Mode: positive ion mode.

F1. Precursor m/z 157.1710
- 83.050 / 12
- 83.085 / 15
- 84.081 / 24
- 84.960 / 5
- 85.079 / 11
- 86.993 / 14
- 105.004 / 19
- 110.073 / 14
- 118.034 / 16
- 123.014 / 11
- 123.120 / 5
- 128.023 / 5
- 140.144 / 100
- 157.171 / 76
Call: Ion formula probably C9H21N2+. A better scan would help confirm this. Estimated probability 0.74. Elutes at 0.3 min.
Fragment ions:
  157.171 precursor
  140.144 C9H18N+ (loss of NH3)
  84.081 C5H10N+ (loss of C4H11N)
  83.085 C6H11+ (loss of C3H10N2)

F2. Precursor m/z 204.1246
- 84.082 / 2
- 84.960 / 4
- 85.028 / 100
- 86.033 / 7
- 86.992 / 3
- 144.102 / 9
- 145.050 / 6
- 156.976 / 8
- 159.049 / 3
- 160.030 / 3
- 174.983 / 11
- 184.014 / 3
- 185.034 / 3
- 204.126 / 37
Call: The ion is C9H18NO4+. A better scan would help confirm this. Estimated probability 0.98. Elutes at 0.3 min.
Fragment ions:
  204.126 precursor
  145.050 C6H9O4+ (loss of C3H9N)
  144.102 C7H14NO2+ (loss of C2H4O2)
  85.028 C4H5O2+ (loss of C5H13NO2)

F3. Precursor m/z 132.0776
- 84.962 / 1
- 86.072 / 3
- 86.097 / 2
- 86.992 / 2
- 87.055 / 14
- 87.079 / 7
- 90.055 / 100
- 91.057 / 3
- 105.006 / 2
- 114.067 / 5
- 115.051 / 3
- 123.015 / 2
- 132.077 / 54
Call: Likely Creatine, CN(CC(=O)O)C(=N)N (C4H9N3O2, [M+H]+). Likely class: Carboxylic acids and derivatives. Estimated probability 0.86. Elutes at 0.3 min.
Structure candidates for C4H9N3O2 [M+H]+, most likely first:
  Creatine, CN(CC(=O)O)C(=N)N: 0.86
  other: 0.14
Fragment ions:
  132.077 precursor
  114.067 C4H8N3O+ (loss of H2O)
  90.055 C3H8NO2+ (loss of CH2N2)
  87.055 C3H7N2O+ (loss of CH3NO)

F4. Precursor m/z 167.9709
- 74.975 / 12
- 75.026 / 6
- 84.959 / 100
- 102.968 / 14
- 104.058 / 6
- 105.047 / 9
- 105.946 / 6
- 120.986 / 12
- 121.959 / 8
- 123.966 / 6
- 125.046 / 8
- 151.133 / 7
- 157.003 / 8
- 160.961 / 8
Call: Likely calcium adduct ion: CaC5H4O4+. A better scan would help confirm this. Estimated probability 0.83. Elutes at 0.6 min.

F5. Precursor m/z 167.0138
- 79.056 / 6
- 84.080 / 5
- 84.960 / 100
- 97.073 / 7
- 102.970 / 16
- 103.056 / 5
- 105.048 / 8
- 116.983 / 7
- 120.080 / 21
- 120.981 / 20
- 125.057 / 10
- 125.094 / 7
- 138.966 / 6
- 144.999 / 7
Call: Likely inorganic or metal-containing ion. Estimated probability 0.80. Elutes at 0.6 min.

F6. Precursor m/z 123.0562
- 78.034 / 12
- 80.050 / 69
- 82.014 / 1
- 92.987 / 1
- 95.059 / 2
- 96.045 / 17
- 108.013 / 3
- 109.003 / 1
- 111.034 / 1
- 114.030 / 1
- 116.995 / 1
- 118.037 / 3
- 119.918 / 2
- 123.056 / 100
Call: Likely Nicotinamide, NC(=O)c1cccnc1 (C6H6N2O, [M+H]+). Likely class: Pyridines and derivatives. Estimated probability 0.89. Elutes at 0.3 min.
Structure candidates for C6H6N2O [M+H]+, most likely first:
  Nicotinamide, NC(=O)c1cccnc1: 0.89
  other: 0.11
Fragment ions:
  123.056 precursor
  96.045 C5H6NO+ (loss of HCN)
  80.050 C5H6N+ (loss of HNCO)
  78.034 C5H4N+ (loss of CH3NO)

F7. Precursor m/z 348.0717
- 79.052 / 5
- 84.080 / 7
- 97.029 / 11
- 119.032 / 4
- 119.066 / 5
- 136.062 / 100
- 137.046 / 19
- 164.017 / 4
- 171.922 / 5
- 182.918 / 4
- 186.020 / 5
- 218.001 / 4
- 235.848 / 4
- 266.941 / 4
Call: Likely adenosine 5'-monophosphate, Nc1ncnc2c1ncn2C1OC(COP(=O)(O)O)C(O)C1O or a close isomer (C10H14N5O7P, [M+H]+). Likely class: Purine nucleotides. Estimated probability 0.86. Elutes at 0.4 min.
Structure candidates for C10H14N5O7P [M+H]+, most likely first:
  adenosine 5'-monophosphate, Nc1ncnc2c1ncn2C1OC(COP(=O)(O)O)C(O)C1O: 0.26
  Alpha-adenosine monophosphate, Nc1ncnc2ncn(C3OC(COP(=O)(O)O)C(O)C3O)c12: 0.11
  2'-Adenylic acid, Nc1ncnc2c1ncn2C1OC(CO)C(O)C1OP(=O)(O)O: 0.10
  N=c1ncn(C2OC(COP(=O)(O)O)C(O)C2O)c2nc[nH]c12: 0.06
  other: 0.47
Fragment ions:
  97.029 C5H5O2+
  84.080 C5H10N+

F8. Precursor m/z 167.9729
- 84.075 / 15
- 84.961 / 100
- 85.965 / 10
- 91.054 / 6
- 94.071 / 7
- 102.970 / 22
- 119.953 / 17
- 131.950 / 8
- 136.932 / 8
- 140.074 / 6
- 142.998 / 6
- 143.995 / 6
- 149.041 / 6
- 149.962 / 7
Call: Likely calcium adduct ion: CaC5H4O4+. A better scan would help confirm this. Estimated probability 0.83. Elutes at 0.5 min.

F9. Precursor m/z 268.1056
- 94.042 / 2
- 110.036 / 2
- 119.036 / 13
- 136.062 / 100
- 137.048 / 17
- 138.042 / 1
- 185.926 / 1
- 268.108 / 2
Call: Likely Adenosine, Nc1ncnc2c1ncn2C1OC(CO)C(O)C1O (C10H13N5O4, [M+H]+). Likely class: Purine nucleosides. Estimated probability 0.84. Elutes at 0.7 min.
Structure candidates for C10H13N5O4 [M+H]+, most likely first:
  Adenosine, Nc1ncnc2c1ncn2C1OC(CO)C(O)C1O: 0.84
  other: 0.16
Fragment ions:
  136.062 C5H6N5+ protonated adenine

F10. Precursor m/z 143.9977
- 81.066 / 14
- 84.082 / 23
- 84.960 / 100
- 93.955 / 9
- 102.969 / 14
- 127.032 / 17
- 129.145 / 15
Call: Likely inorganic or metal-containing ion. A better scan would help confirm this. Estimated probability 0.78. Elutes at 0.4 min.

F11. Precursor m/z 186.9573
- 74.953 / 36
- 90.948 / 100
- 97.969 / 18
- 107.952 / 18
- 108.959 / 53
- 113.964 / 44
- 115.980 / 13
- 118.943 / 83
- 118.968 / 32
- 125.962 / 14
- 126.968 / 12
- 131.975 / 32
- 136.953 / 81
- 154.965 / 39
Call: Likely inorganic or metal-containing ion. Estimated probability 0.80. Elutes at 0.2 min.

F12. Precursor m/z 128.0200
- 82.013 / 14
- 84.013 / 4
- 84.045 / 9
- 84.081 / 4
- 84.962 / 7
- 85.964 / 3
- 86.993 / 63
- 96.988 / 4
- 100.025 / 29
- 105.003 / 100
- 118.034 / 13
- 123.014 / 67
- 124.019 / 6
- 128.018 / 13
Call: Likely magnesium adduct ion: MgC3H6NO3+. A better scan would help confirm this. Estimated probability 0.71. Elutes at 0.3 min.

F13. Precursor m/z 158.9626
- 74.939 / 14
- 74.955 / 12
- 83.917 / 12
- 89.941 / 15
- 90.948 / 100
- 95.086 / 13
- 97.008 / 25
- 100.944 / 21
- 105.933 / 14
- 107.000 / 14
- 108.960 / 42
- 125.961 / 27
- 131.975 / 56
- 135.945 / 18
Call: Likely inorganic or metal-containing ion. Estimated probability 0.80. Elutes at 0.2 min.

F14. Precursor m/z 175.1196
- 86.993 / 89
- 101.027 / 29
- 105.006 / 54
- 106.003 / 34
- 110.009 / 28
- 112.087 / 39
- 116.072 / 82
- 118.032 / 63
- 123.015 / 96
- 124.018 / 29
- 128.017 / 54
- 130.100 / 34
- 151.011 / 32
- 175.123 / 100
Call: Low-mass fragments fit 116.072 C5H10NO2+. Elutes at 0.3 min.

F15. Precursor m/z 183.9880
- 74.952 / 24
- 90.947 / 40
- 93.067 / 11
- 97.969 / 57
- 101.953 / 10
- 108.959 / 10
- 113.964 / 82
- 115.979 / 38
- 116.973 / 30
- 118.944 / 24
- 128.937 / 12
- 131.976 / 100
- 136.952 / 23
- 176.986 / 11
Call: Likely inorganic or metal-containing ion. Estimated probability 0.80. Elutes at 0.2 min.

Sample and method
Sample origin: Mus musculus
Instrument: maXis
Study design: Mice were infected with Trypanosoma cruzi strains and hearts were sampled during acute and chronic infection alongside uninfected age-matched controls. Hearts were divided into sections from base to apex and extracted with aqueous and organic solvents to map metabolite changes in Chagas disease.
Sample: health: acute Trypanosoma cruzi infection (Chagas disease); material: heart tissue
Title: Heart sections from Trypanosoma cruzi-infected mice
